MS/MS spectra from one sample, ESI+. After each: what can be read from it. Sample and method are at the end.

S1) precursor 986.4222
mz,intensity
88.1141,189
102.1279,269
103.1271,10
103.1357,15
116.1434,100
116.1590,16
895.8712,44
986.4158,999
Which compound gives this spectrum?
Fragments with one fitting formula: 116.1434 C7H18N+, 102.1279 C6H16N+. Retention 10.5 min.

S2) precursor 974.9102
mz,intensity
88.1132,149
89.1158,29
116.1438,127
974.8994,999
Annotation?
Best ion formula, uncertain: C62H120NO6+. Class: Glycerolipids. Retention 10.6 min.

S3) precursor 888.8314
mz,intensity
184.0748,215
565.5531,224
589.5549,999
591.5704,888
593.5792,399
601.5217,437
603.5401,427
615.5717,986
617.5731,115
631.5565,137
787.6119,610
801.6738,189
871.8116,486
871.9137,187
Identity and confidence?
Best ion formula, uncertain: C57H110NO5+. Retention 11.0 min.
Peak formulas, by exact mass: 565.5531 C37H73O3+; 589.5549 C39H73O3+; 591.5704 C39H75O3+; 615.5717 C41H75O3+; 617.5731 C40H75NO3+•; 631.5565 C40H73NO4+•; 871.8116 C57H107O5+ (loss of NH3)

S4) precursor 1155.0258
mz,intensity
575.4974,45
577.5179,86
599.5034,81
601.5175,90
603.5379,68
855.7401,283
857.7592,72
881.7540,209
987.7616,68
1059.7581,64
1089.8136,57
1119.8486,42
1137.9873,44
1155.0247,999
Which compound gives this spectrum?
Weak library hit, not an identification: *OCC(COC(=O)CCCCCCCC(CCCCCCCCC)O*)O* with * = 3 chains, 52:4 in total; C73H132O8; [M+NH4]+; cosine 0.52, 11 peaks. Retention 11.1 min.

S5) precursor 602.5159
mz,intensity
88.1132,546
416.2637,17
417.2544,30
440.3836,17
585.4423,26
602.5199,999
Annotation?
Fragments with one fitting formula: 88.1132 C5H14N+. Formula candidates: C38H68NO4+ (48% of fragment height). Retention 11.2 min.

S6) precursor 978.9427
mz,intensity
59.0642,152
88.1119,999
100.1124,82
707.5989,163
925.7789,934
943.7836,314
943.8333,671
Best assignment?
Best ion formula, uncertain: C62H124NO6+. Retention 11.3 min.

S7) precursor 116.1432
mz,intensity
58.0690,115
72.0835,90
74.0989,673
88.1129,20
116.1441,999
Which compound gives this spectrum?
Best ion formula, uncertain: C7H18N+. Retention 11.3 min.

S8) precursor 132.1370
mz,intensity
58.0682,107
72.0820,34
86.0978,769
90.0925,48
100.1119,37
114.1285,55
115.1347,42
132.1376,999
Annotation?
Unassigned. Retention 11.4 min.

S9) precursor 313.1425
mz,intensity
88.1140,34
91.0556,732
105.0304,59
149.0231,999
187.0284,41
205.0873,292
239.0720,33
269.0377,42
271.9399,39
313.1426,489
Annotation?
Best ion formula, uncertain: C19H21O4+. This spectrum alone may not be enough to confirm it. Retention 11.4 min.
Peak formulas, by exact mass: 149.0231 C8H5O3+ (loss of C11H16O); 205.0873 C12H13O3+ (loss of C7H8O); 313.1426 precursor
Possible structures for C19H20O4 [M+H]+ (probability): Benzyl butyl phthalate, CCCCOC(=O)c1ccccc1C(=O)OCc1ccccc1 (0.48); other (0.52)

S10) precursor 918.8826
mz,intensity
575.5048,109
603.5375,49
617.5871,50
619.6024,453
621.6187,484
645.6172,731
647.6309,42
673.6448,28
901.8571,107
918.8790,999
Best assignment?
Mass differences fit NH3 to 901.8571. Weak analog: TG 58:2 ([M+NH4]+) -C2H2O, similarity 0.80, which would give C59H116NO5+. Retention 11.4 min.

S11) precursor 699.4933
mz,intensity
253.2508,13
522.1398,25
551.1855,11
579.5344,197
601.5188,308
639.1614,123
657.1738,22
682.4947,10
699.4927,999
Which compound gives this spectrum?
Ion C37H73NaO8P+, likely [M+Na]+ of C37H73O8P; structure open. Class: Glycerophospholipids. Retention 11.5 min.
Peak formulas, by exact mass: 579.5344 C35H72NaO4+ (loss of C2HO4P); 601.5188 C37H70NaO4+ (loss of H3PO4); 699.4927 precursor

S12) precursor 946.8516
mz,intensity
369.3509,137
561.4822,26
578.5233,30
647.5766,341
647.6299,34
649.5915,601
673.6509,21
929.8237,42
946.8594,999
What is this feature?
Best ion formula, uncertain: C63H112NO4+. Retention 11.5 min.
Peak formulas, by exact mass: 369.3509 C27H45+; 647.5766 C45H75O2+; 649.5915 C45H77O2+; 946.8594 precursor
Possible structures for C63H108O4 [M+NH4]+ (probability): CCCCCC=CCC=CCCCCCCCC(=O)OC(CC=CCCCCCCCC(=O)OC1CCC2(C)C(=CCC3C2CCC2(C)C(C(C)CCCC(C)C)CCC32)C1)CCCCCC (in silico) (0.20); other (0.80)

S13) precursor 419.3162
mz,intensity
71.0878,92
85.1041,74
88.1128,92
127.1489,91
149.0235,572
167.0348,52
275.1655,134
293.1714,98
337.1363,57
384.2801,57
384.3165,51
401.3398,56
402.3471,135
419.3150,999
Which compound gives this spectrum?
Ion C26H43O4+, likely [M+H]+ of C26H42O4; structure open. Class: Benzene and substituted derivatives. Retention 11.6 min.
Peak formulas, by exact mass: 127.1489 C9H19+; 149.0235 C8H5O3+; 167.0348 C8H7O4+; 275.1655 C17H23O3+ (loss of C9H20O); 419.3150 precursor
Possible structures for C26H42O4 [M+H]+ (probability): Diisononyl phthalate, CC(C)CCCCCCOC(=O)c1ccccc1C(=O)OCCCCCCC(C)C (0.28); CCCCC(C)CCCOC(=O)c1ccccc1C(=O)OCCCCCCC(C)C (0.06); bis(4,5-dimethylheptyl) benzene-1,2-dicarboxylate, CCC(C)C(C)CCCOC(=O)c1ccccc1C(=O)OCCCC(C)C(C)CC (0.05); other (0.61)

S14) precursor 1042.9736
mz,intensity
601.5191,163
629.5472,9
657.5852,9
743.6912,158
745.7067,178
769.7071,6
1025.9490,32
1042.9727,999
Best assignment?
Best ion formula, uncertain: C67H128NO6+. Retention 11.9 min.
Peak formulas, by exact mass: 601.5191 C39H69O4+; 657.5852 C43H77O4+; 743.6912 C49H91O4+; 745.7067 C49H93O4+; 1025.9490 C67H125O6+ (loss of NH3); 1042.9727 precursor

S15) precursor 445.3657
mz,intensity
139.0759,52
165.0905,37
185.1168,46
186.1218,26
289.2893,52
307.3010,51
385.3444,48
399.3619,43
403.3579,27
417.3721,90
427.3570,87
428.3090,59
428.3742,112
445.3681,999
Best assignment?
Best ion formula, uncertain: C29H49O3+. Retention 12.4 min.
Peak formulas, by exact mass: 139.0759 C8H11O2+; 165.0905 C10H13O2+; 185.1168 C10H17O3+; 289.2893 C21H37+ (loss of C8H12O3); 307.3010 C21H39O+ (loss of C8H10O2); 399.3619 C28H47O+ (loss of CH2O2); 403.3579 C27H47O2+ (loss of C2H2O); 417.3721 C28H49O2+ (loss of CO); 427.3570 C29H47O2+ (loss of H2O); 445.3681 precursor
Possible structures for C29H48O3 [M+H]+ (probability): Cc1c(C)c2c(c(C)c1O)CC(=O)C(C)(CCCC(C)CCCC(C)CCCC(C)C)O2 (0.07); Cc1c(C)c2c(c(C=O)c1O)CCC(C)(CCCC(C)CCCC(C)CCCC(C)C)O2 (0.06); Cc1c(C)c2c(c(C)c1O)C(=O)CC(C)(CCCC(C)CCCC(C)CCCC(C)C)O2 (0.04); other (0.83)

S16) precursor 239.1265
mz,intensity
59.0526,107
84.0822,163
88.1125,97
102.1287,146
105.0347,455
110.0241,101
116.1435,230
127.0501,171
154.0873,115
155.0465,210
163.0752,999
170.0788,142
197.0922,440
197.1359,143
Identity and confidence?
Fragments with one fitting formula: 102.1287 C6H16N+, 88.1125 C5H14N+. Retention 12.5 min.

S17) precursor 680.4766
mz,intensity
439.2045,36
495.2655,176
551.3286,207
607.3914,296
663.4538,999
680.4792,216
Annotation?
[M+NH4]+ of C42H63O4P; probably Tris(2,4-di-tert-butylphenyl)phosphate, CC(C)(C)c1ccc(OP(=O)(Oc2ccc(C(C)(C)C)cc2C(C)(C)C)Oc2ccc(C(C)(C)C)cc2C(C)(C)C)c(C(C)(C)C)c1 or a near isomer. Class: Organic phosphoric acids and derivatives. Retention 12.9 min.
Peak formulas, by exact mass: 495.2655 C30H40O4P+ (loss of C12H27N); 551.3286 C34H48O4P+ (loss of C8H19N); 607.3914 C38H56O4P+ (loss of C4H11N); 663.4538 C42H64O4P+ (loss of NH3); 680.4792 precursor
Possible structures for C42H63O4P [M+NH4]+ (probability): Tris(2,4-di-tert-butylphenyl)phosphate, CC(C)(C)c1ccc(OP(=O)(Oc2ccc(C(C)(C)C)cc2C(C)(C)C)Oc2ccc(C(C)(C)C)cc2C(C)(C)C)c(C(C)(C)C)c1 (0.36); tris(3,5-ditert-butylphenyl) phosphate, CC(C)(C)c1cc(OP(=O)(Oc2cc(C(C)(C)C)cc(C(C)(C)C)c2)Oc2cc(C(C)(C)C)cc(C(C)(C)C)c2)cc(C(C)(C)C)c1 (0.04); other (0.60)

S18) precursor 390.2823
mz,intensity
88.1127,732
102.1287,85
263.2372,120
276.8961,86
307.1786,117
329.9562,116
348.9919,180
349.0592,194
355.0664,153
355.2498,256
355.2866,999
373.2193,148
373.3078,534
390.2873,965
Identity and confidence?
Fragments with one fitting formula: 102.1287 C6H16N+, 88.1127 C5H14N+. Retention 13.6 min.

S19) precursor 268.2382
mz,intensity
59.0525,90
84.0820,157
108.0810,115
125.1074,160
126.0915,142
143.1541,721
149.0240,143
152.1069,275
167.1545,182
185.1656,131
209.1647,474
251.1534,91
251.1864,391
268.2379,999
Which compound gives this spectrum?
Mass differences fit C3H9N to 209.1647. Fragments with one fitting formula: 167.1545 C10H19N2+, 143.1541 C8H19N2+, 125.1074 C7H13N2+, 108.0810 C7H10N+. Retention 13.9 min.

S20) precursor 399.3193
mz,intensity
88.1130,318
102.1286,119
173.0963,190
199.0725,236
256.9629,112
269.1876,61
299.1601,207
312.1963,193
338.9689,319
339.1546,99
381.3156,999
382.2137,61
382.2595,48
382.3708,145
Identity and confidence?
Fragments with one fitting formula: 102.1286 C6H16N+, 88.1130 C5H14N+. Retention 13.9 min.

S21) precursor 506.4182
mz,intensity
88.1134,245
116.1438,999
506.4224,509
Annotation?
Fragments with one fitting formula: 116.1438 C7H18N+. Formula candidates: C31H56NO4+ (60% of fragment height). Retention 14.0 min.

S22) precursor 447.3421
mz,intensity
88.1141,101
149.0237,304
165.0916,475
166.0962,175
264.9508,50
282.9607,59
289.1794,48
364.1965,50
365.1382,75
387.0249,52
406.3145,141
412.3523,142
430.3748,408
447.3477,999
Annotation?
Unassigned. Retention 14.3 min.

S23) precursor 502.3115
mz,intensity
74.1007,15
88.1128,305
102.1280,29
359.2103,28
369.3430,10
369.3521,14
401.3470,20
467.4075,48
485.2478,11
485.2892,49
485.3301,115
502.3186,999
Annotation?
Fragments with one fitting formula: 102.1280 C6H16N+, 88.1128 C5H14N+. Retention 14.4 min.

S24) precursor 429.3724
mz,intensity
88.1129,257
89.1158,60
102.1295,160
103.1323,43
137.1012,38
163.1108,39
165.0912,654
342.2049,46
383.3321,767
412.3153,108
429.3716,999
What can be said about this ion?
Best ion formula, uncertain: C29H49O2+. This spectrum alone may not be enough to confirm it. Retention 15.2 min.
Peak formulas, by exact mass: 165.0912 C10H13O2+; 383.3321 C27H43O+ (loss of C2H6O); 429.3716 precursor
Possible structures for C29H48O2 [M+H]+ (probability): CCC(CCC(C)C1CCC2C3C(=O)C=C4CC(O)CCC4(C)C3CCC12C)C(C)C (0.19); Stigmastane-3,6-dione, CCC(CCC(C)C1CCC2C3CC(=O)C4CC(=O)CCC4(C)C3CCC12C)C(C)C (0.03); CCC(CCC(C)C1CCC2C3C(C=O)=C4CC(O)CCC4(C)C3CCC12C)C(C)C (0.03); other (0.75)

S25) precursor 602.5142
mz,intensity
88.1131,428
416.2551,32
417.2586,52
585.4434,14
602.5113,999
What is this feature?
Fragments with one fitting formula: 88.1131 C5H14N+. Formula candidates: C38H68NO4+ (48% of fragment height). Retention 15.3 min.

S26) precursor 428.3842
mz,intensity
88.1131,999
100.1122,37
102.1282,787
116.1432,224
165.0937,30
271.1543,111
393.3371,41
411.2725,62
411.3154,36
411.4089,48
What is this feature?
Fragments with one fitting formula: 116.1432 C7H18N+, 102.1282 C6H16N+, 88.1131 C5H14N+. Formula candidates: C24H50N3O3+ (59% of fragment height). Retention 16.1 min.

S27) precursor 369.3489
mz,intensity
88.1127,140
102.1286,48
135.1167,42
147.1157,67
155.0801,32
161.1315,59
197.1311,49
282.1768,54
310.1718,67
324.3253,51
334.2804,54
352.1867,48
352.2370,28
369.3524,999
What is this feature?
Fragments with one fitting formula: 135.1167 C10H15+, 102.1286 C6H16N+, 88.1127 C5H14N+. Retention 16.5 min.

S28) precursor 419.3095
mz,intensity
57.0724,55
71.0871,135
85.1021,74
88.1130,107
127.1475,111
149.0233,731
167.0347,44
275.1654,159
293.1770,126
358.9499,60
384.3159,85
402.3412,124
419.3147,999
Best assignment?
Fragments with one fitting formula: 127.1475 C9H19+, 88.1130 C5H14N+, 85.1021 C6H13+. Retention 16.5 min.

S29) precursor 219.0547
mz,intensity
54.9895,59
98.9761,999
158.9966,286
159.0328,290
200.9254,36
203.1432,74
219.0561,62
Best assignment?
Reads as metal adduct ion. Retention 16.6 min.

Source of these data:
Species: Homo sapiens
This injection: method: positive mode; clinical group: Sudden Infant Death Syndrome; material: postmortem serum
Title: Metabolomics Workbench ST000673 - GNPS - Lipidomics in (SIDS) Sudden Infant Death Syndrome
Repository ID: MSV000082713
